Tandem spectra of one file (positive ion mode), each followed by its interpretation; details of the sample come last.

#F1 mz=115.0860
56.0498 3 C3H6N+ (C2H5NO lost)
58.0654 20 C3H8N+ (C2H3NO lost)
87.0916 14 C4H11N2+ (CO lost)
115.0865 100 precursor
[M+H]+ of C5H10N2O; best candidate, uncertain: 1,3-Dimethyl-2-imidazolidinone, CN1CCN(C)C1=O. Retention time: 308 s.
Possible structures for C5H10N2O [M+H]+ (probability): 1,3-Dimethyl-2-imidazolidinone, CN1CCN(C)C1=O: 0.68; 1-methylpiperazin-2-one, CN1CCNCC1=O: 0.07; other: 0.25

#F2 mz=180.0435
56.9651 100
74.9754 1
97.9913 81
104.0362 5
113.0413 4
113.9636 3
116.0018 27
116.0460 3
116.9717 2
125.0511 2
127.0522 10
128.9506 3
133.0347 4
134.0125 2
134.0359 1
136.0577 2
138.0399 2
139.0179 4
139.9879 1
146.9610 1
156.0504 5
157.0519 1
Probably not a sample metabolite as such: calcium adduct ion, CaC6H10N3O+. Retention time: 310 s.

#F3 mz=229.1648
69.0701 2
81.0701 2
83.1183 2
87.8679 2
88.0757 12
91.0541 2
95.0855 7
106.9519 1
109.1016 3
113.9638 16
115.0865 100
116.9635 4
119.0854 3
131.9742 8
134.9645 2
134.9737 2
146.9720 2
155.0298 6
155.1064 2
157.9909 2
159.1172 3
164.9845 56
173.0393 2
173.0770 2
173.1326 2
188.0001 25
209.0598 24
The ion is C10H21N4O2+. A better scan would help confirm this. Retention time: 310 s.

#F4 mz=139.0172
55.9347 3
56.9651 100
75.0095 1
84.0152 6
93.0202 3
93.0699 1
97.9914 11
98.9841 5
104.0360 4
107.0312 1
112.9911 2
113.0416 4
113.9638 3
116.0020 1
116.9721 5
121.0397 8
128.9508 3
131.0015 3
Probably not a sample metabolite as such: calcium adduct ion, CaC4H7N2O+. Retention time: 310 s.

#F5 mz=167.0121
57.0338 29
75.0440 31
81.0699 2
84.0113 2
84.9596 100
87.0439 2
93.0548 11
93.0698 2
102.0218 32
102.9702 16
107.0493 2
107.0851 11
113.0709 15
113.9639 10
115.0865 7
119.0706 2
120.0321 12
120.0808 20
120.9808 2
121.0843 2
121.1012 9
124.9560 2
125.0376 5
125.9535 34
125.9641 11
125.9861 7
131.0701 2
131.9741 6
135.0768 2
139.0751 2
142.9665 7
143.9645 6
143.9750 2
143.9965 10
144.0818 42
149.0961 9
Probably not a sample metabolite as such: calcium adduct ion, CaC5H7N2O2+. Retention time: 311 s.

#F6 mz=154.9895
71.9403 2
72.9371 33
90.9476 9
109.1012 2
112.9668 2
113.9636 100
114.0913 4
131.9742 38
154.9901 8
Likely inorganic or metal-containing ion. Retention time: 313 s.

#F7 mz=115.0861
56.0498 3 C3H6N+ (C2H5NO lost)
58.0654 21 C3H8N+ (C2H3NO lost)
87.0916 14 C4H11N2+ (CO lost)
115.0865 100 precursor
[M+H]+ of C5H10N2O; best candidate, uncertain: 1,3-Dimethyl-2-imidazolidinone, CN1CCN(C)C1=O. Retention time: 313 s.
Possible structures for C5H10N2O [M+H]+ (probability): 1,3-Dimethyl-2-imidazolidinone, CN1CCN(C)C1=O: 0.68; 1-methylpiperazin-2-one, CN1CCNCC1=O: 0.07; other: 0.25

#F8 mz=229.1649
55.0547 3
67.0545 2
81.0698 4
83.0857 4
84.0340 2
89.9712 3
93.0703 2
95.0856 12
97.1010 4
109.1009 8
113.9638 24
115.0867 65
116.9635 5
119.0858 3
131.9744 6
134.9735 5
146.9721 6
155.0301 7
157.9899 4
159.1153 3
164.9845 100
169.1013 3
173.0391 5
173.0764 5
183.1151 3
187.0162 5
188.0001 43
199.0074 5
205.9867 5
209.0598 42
The ion is C10H21N4O2+. A better scan would help confirm this. Some main peaks are unassigned, so the spectrum may be mixed. Retention time: 316 s.

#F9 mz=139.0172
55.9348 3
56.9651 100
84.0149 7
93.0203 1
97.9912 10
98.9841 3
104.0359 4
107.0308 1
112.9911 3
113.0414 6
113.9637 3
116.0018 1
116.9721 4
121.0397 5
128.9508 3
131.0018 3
Probably not a sample metabolite as such: calcium adduct ion, CaC4H7N2O+. Retention time: 318 s.

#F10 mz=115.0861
56.0498 3 C3H6N+ (C2H5NO lost)
58.0654 21 C3H8N+ (C2H3NO lost)
87.0916 14 C4H11N2+ (CO lost)
115.0865 100 precursor
[M+H]+ of C5H10N2O; best candidate, uncertain: 1,3-Dimethyl-2-imidazolidinone, CN1CCN(C)C1=O. Retention time: 319 s.
Possible structures for C5H10N2O [M+H]+ (probability): 1,3-Dimethyl-2-imidazolidinone, CN1CCN(C)C1=O: 0.68; 1-methylpiperazin-2-one, CN1CCNCC1=O: 0.07; other: 0.25

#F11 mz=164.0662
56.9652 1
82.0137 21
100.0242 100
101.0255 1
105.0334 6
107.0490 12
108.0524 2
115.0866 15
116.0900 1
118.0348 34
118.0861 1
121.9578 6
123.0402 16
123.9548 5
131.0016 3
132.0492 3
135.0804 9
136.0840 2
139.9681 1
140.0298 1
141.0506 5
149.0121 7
No confident match or formula. Retention time: 321 s.

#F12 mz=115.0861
56.0497 3 C3H6N+ (C2H5NO lost)
58.0654 22 C3H8N+ (C2H3NO lost)
87.0916 14 C4H11N2+ (CO lost)
115.0865 100 precursor
[M+H]+ of C5H10N2O; best candidate, uncertain: 1,3-Dimethyl-2-imidazolidinone, CN1CCN(C)C1=O. Retention time: 324 s.
Possible structures for C5H10N2O [M+H]+ (probability): 1,3-Dimethyl-2-imidazolidinone, CN1CCN(C)C1=O: 0.68; 1-methylpiperazin-2-one, CN1CCNCC1=O: 0.07; other: 0.25

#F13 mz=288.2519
56.0498 1
57.0702 2
71.0855 2
73.0284 1
85.1011 1
86.0600 2
102.0549 24 C4H8NO2+
103.0628 1
116.0705 57 C5H10NO2+
120.0654 1
210.2213 1
252.2316 1
270.2424 5 C16H32NO2+ (H2O lost)
288.2528 100 precursor
[M+H]+ of C16H33NO3; probably 2-(dodecylamino)-3-hydroxybutanoic acid, CCCCCCCCCCCCNC(C(=O)O)C(C)O or a near isomer. Retention time: 325 s.
Possible structures for C16H33NO3 [M+H]+ (probability): 2-(dodecylamino)-3-hydroxybutanoic acid, CCCCCCCCCCCCNC(C(=O)O)C(C)O: 0.35; 3-[2-hydroxydodecyl(methyl)amino]propanoic acid, CCCCCCCCCCC(O)CN(C)CCC(=O)O: 0.06; other: 0.59

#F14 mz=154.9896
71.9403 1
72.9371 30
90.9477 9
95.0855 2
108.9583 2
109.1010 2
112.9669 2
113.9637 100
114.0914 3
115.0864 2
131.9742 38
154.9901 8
Likely inorganic or metal-containing ion. Retention time: 325 s.

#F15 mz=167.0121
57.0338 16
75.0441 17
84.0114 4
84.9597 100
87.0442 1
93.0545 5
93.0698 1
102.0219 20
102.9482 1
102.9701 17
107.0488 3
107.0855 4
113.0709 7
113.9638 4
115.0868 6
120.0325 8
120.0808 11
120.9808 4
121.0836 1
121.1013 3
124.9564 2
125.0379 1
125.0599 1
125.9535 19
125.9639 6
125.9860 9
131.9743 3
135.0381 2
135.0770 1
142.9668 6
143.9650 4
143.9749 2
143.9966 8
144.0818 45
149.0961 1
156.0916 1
Probably not a sample metabolite as such: calcium adduct ion, CaC5H7N2O2+. Retention time: 326 s.

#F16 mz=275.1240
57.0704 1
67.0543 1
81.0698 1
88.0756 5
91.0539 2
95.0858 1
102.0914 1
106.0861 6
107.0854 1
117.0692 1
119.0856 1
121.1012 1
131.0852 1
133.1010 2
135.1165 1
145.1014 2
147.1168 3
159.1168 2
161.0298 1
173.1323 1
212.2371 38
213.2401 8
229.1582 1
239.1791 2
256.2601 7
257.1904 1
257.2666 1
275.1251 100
The ion is C14H20NaO4+. Another ion of the same compound would help confirm this. Retention time: 326 s.

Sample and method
Source: Nasua nasua
Instrument: Q Exactive
Preparation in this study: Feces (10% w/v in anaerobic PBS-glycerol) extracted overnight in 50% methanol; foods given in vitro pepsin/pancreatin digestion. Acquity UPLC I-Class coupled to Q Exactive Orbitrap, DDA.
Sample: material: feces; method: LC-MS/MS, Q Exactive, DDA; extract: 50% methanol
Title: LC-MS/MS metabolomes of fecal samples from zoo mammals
